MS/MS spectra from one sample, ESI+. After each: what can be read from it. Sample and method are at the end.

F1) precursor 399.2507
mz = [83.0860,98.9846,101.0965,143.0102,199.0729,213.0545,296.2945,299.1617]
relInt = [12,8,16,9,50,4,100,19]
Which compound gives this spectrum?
Composition C18H40O7P+; not identified further. It comes off at 499 s.

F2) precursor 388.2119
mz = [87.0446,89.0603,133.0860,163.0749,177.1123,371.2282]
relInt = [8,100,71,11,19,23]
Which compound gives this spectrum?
Ion formula probably C22H30NO5+. Confidence 0.64. It comes off at 497 s.
Peak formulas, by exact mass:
- m/z 87.0446 C4H7O2+
- m/z 163.0749 C10H11O2+

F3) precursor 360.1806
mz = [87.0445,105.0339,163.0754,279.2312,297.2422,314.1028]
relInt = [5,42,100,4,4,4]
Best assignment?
[M+NH4]+ of C20H22O5; best candidate, uncertain: Di(propylene glycol) dibenzoate, CC(COCC(C)OC(=O)c1ccccc1)OC(=O)c1ccccc1. Class: Benzene and substituted derivatives. Confidence 0.60. It comes off at 513 s.
Peak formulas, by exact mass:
- m/z 87.0445 C4H7O2+
- m/z 105.0339 C7H5O+
- m/z 163.0754 C10H11O2+
Ranked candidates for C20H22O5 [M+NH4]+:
- Di(propylene glycol) dibenzoate, CC(COCC(C)OC(=O)c1ccccc1)OC(=O)c1ccccc1 (0.60)
- 2-(2-benzoyloxypropoxy)propyl benzoate, CC(COC(=O)c1ccccc1)OCC(C)OC(=O)c1ccccc1 (0.14)
- 2-(1-benzoyloxypropan-2-yloxy)propyl benzoate, CC(COC(=O)c1ccccc1)OC(C)COC(=O)c1ccccc1 (0.06)
- 3-(3-benzoyloxypropoxy)propyl benzoate, O=C(OCCCOCCCOC(=O)c1ccccc1)c1ccccc1 (0.04)
- none of these (0.16)

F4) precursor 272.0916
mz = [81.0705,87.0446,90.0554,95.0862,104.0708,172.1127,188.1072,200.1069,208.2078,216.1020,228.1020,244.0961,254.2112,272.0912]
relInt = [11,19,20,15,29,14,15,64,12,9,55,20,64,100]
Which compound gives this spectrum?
Composition C15H14NO4+; not identified further. A better scan would help confirm this. Confidence 0.95. It comes off at 505 s.
Peak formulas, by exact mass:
- m/z 81.0705 C6H9+
- m/z 87.0446 C4H7O2+
- m/z 90.0554 C3H8NO2+
- m/z 172.1127 C12H14N+ loss of C3O4
- m/z 188.1072 C12H14NO+ loss of C3O3
- m/z 200.1069 C13H14NO+ loss of C2O3
- m/z 216.1020 C13H14NO2+ loss of C2O2
- m/z 228.1020 C14H14NO2+ loss of CO2
- m/z 272.0912 C15H14NO4+ precursor

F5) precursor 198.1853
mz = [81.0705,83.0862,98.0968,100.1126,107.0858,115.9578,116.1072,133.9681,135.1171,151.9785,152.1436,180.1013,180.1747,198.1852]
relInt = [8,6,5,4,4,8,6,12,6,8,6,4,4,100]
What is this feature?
Ion formula probably C12H24NO+. Confidence 0.79. It comes off at 498 s.
Peak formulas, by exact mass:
- m/z 81.0705 C6H9+
- m/z 83.0862 C6H11+
- m/z 98.0968 C6H12N+
- m/z 100.1126 C6H14N+ loss of C6H10O
- m/z 107.0858 C8H11+ loss of C4H13NO
- m/z 116.1072 C6H14NO+ loss of C6H10
- m/z 135.1171 C10H15+ loss of C2H9NO
- m/z 152.1436 C10H18N+ loss of C2H6O
- m/z 180.1747 C12H22N+ loss of H2O
- m/z 198.1852 C12H24NO+ precursor

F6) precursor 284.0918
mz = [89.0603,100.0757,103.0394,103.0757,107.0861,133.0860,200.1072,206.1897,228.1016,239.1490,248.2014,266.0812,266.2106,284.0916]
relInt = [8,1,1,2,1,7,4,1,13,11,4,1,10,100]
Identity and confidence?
Unassigned. It comes off at 491 s.

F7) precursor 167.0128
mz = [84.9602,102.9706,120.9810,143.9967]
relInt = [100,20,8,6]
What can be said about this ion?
Likely inorganic or metal-containing ion. Confidence 0.80. It comes off at 494 s.

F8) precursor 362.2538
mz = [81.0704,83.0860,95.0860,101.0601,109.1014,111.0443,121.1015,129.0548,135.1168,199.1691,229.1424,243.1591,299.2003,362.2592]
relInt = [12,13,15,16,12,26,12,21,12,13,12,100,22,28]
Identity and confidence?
Tentative formulas, best first: C18H36NO6+, score 0.68. Under C18H36NO6+: fragments: 243.1591 C13H23O4+, 199.1691 C12H23O2+, 135.1168 C10H15+, 129.0548 C6H9O3+, 121.1015 C9H13+, 111.0443 C6H7O2+, 109.1014 C8H13+, 101.0601 C5H9O2+, 95.0860 C7H11+, 83.0860 C6H11+, 81.0704 C6H9+. It comes off at 497 s.

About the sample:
Mass spectrometer: Q Exactive
Preparation in this study: PPL solid-phase extracts of seawater, native spray infusion with iron addition, Q Exactive mass spectrometer.
Sample metadata: method: native spray with iron addition, Q Exactive; run type: pooled QC
Study: CCE 2017 Functional Metabolomics (Native Spray - Iron Addition)
